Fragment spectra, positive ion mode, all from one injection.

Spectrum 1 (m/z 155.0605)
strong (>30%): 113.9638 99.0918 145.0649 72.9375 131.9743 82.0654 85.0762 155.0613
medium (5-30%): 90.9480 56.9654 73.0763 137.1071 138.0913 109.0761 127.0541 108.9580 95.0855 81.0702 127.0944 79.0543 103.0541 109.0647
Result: By mass alone: 127.0541 C10H7+, 95.0855 C7H11+, 79.0543 C6H7+. Retention 73 s.

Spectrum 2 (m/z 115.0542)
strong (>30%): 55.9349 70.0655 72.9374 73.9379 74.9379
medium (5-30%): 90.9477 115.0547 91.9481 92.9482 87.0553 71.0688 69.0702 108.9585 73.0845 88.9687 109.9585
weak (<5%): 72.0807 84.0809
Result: Reads as inorganic or metal-containing ion. This scan alone may not settle the call. Retention 52 s.

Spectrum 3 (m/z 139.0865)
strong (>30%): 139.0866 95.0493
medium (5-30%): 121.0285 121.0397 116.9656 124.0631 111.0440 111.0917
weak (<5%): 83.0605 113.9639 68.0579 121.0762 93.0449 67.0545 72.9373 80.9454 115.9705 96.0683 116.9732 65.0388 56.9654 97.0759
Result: Likely formula C7H10N2O ([M+H]+, ion C7H11N2O+). Retention 76 s.
Ranked candidates for C7H10N2O [M+H]+: 10% 2,4-Diaminoanisole, COc1ccc(N)cc1N; 3% 2-ethyl-3-methoxypyrazine, CCc1nccnc1OC; 3% 3-(hydrazinylmethyl)phenol, NNCc1cccc(O)c1; 84% none of these
Assigned peaks: 65.0388: C5H5+ loss of C2H6N2O; 67.0545: C5H7+ loss of C2H4N2O; 83.0605: C4H7N2+ loss of C3H4O; 93.0449: C5H5N2+ loss of C2H6O; 95.0493: C6H7O+ loss of CH4N2; 97.0759: C5H9N2+ loss of C2H2O; 111.0917: C6H11N2+ loss of CO; 121.0762: C7H9N2+ loss of H2O; 124.0631: C6H8N2O+•; 139.0866: precursor

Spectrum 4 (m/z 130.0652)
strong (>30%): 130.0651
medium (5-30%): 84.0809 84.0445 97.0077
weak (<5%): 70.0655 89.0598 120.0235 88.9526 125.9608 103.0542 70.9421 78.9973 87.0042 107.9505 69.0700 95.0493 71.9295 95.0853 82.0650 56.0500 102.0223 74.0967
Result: Ion formula probably C9H8N+. Retention 66 s.

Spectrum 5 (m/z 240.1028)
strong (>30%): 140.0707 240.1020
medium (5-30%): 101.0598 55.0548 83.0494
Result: Formula candidates: C15H14NO2+ (71% of fragment height). The first would be C15H13NO2 as [M+H]+. Assuming C15H14NO2+: fragment formulas: 140.0707 C7H10NO2+, 101.0598 C5H9O2+, 83.0494 C5H7O+, 55.0548 C4H7+. Retention 74 s.

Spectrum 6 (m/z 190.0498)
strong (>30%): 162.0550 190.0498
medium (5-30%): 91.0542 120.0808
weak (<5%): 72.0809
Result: Likely formula C10H7NO3 ([M+H]+, ion C10H8NO3+). Retention 68 s.
Ranked candidates for C10H7NO3 [M+H]+: 45% Kynurenic acid, O=C(O)c1cc(=O)c2ccccc2[nH]1; 5% 8-hydroxy-2-quinolinecarboxylic acid, O=C(O)c1ccc2cccc(O)c2n1; 50% none of these
Assigned peaks: 91.0542: C7H7+ loss of C3HNO3; 162.0550: C9H8NO2+ loss of CO; 190.0498: precursor

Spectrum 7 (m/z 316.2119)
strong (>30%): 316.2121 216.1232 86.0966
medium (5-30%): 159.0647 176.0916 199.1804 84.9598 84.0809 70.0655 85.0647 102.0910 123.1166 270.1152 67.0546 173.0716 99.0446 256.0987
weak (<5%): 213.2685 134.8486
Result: [M+H]+ of C16H29NO5; best candidate, uncertain: COC(=O)CCC(=O)OCCN1C(C)(C)CC(O)CC1(C)C. Likely class: Fatty Acyls. Retention 74 s.
Ranked candidates for C16H29NO5 [M+H]+: 57% COC(=O)CCC(=O)OCCN1C(C)(C)CC(O)CC1(C)C; 4% C=C(CC(=O)OC)OOCCN1C(C)(C)CC(O)CC1(C)C; 39% none of these
Assigned peaks: 67.0546: C5H7+; 70.0655: C4H8N+; 84.0809: C5H10N+; 85.0647: C5H9O+; 86.0966: C5H12N+; 99.0446: C5H7O2+; 102.0910: C5H12NO+; 123.1166: C9H15+; 159.0647: C7H11O4+; 176.0916: C7H14NO4+; 216.1232: C10H18NO4+; 316.2121: precursor

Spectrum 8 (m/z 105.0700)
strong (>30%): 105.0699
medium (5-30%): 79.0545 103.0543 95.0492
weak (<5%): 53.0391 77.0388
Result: Ion formula C8H9+; adduct and structure open. Retention 62 s.

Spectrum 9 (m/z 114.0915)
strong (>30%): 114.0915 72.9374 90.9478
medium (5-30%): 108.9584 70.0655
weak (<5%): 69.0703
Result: Ion formula probably C6H12NO+. Some main peaks are unassigned, so the spectrum may be mixed. Retention 70 s.

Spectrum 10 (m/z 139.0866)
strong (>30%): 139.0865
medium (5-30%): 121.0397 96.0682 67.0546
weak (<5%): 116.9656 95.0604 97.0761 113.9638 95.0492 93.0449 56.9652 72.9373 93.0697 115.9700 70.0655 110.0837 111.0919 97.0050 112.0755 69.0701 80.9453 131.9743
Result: Likely formula C7H10N2O ([M+H]+, ion C7H11N2O+). Retention 52 s.
Ranked candidates for C7H10N2O [M+H]+: 25% 2-ethyl-3-methoxypyrazine, CCc1nccnc1OC; 75% none of these
Assigned peaks: 67.0546: C5H7+ loss of C2H4N2O; 69.0701: C5H9+ loss of C2H2N2O; 70.0655: C4H8N+ loss of C3H3NO; 93.0449: C5H5N2+ loss of C2H6O; 95.0492: C6H7O+ loss of CH4N2; 95.0604: C5H7N2+ loss of C2H4O; 97.0761: C5H9N2+ loss of C2H2O; 111.0919: C6H11N2+ loss of CO; 112.0755: C6H10NO+ loss of HCN; 139.0865: precursor

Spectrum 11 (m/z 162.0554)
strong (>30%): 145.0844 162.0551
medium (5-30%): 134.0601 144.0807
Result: Ion formula C9H8NO2+; adduct and structure open. Some main peaks are unassigned, so the spectrum may be mixed. Retention 73 s.

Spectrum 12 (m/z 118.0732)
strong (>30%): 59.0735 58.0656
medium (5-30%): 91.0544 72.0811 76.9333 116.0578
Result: By mass alone: 72.0811 C4H10N+, 58.0656 C3H8N+. Retention 76 s.

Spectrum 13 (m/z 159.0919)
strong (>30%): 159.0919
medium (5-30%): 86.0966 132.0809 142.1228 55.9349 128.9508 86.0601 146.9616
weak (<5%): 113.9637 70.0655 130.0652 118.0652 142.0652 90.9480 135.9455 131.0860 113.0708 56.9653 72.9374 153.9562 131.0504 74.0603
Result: Ion formula C10H11N2+; adduct and structure open. This scan alone may not settle the call. Retention 73 s.

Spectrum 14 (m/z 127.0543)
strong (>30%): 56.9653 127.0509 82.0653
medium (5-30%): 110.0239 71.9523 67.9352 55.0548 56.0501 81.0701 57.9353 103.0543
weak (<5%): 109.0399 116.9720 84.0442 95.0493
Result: Reads as calcium adduct ion (CaC4H11N2+). Retention 71 s.

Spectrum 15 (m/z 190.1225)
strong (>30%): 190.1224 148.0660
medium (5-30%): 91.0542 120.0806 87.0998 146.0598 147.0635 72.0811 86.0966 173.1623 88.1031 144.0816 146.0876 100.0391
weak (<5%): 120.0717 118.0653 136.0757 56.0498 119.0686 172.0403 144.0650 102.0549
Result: Ion formula probably C12H16NO+. Retention 61 s.
Ranked candidates for C12H17NO2 [M+H-H2O]+: 17% CC(C)(N)COC(=O)Cc1ccccc1 (in silico); 83% none of these
Assigned peaks: 56.0498: C3H6N+; 72.0811: C4H10N+; 86.0966: C5H12N+; 91.0542: C7H7+ loss of C5H9NO; 118.0653: C8H8N+ loss of C4H8O; 120.0806: C8H10N+ loss of C4H6O; 136.0757: C8H10NO+ loss of C4H6; 144.0816: C10H10N+ loss of C2H6O; 146.0598: C9H8NO+ loss of C3H8; 190.1224: precursor

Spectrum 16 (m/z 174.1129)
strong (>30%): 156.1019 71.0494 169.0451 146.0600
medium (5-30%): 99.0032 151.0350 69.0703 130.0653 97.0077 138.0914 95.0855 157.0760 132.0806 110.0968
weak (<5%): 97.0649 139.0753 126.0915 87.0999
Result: Likely formula C8H15NO3 ([M+H]+, ion C8H16NO3+). Retention 64 s.
Ranked candidates for C8H15NO3 [M+H]+: 26% swainsonine, OC1CN2CCCC(O)C2C1O; 74% none of these
Assigned peaks: 69.0703: C5H9+; 71.0494: C4H7O+; 95.0855: C7H11+ loss of CH5NO3; 97.0649: C6H9O+ loss of C2H7NO2; 110.0968: C7H12N+ loss of CH2O2 + H2O; 126.0915: C7H12NO+ loss of CH4O2; 138.0914: C8H12NO+ loss of 2 H2O; 139.0753: C8H11O2+ loss of H2O + NH3; 156.1019: C8H14NO2+ loss of H2O

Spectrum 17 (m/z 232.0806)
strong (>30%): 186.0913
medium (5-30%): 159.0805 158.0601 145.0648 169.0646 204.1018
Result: Ion formula probably C8H11N5NaO2+. This ion alone may not settle the call. Some main peaks are unassigned, so the spectrum may be mixed. Retention 62 s.

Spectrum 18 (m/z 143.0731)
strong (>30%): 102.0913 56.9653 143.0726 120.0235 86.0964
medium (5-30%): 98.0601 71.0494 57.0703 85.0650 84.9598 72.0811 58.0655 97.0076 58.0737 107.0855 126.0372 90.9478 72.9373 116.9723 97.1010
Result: No annotation. Retention 53 s.

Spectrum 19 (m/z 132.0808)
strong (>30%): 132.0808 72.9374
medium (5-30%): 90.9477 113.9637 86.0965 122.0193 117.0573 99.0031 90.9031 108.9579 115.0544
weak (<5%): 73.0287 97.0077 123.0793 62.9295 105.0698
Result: Ion formula probably C9H10N+. Some main peaks are unassigned, so the spectrum may be mixed. Retention 56 s.

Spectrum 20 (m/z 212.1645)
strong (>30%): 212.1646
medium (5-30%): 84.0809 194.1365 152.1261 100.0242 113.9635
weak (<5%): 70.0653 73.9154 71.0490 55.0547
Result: Likely formula C12H21NO2 ([M+H]+, ion C12H22NO2+). Retention 65 s.

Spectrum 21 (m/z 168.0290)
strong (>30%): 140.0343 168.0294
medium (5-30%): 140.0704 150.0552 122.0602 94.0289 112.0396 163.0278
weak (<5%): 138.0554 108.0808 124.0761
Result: Ion formula probably C7H6NO4+. The call may need more than this one scan. Retention 75 s.
Ranked candidates for C7H5NO4 [M+H]+: 33% 2,6-Pyridinedicarboxylic acid, O=C(O)c1cccc(C(=O)O)n1; 3% 6-formyl-5-hydroxypyridine-2-carboxylic acid, O=Cc1nc(C(=O)O)ccc1O; 64% none of these
Assigned peaks: 94.0289: C5H4NO+ loss of C2H2O3; 112.0396: C5H6NO2+ loss of C2O2; 140.0343: C6H6NO3+ loss of CO; 168.0294: precursor

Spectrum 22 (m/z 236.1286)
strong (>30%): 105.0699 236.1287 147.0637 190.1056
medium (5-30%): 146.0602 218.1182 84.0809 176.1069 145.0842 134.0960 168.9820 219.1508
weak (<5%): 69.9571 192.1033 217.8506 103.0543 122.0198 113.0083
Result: Ion formula C13H18NO3+; adduct and structure open. This scan alone may not settle the call. Retention 61 s.
Assigned peaks: 84.0809: C5H10N+; 103.0543: C8H7+; 105.0699: C8H9+; 134.0960: C9H12N+; 146.0602: C9H8NO+ loss of C4H10O2; 176.1069: C11H14NO+ loss of C2H4O2; 218.1182: C13H16NO2+ loss of H2O; 236.1287: precursor

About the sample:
Source given for the study: environmental samples
MS platform: Q Exactive
Sample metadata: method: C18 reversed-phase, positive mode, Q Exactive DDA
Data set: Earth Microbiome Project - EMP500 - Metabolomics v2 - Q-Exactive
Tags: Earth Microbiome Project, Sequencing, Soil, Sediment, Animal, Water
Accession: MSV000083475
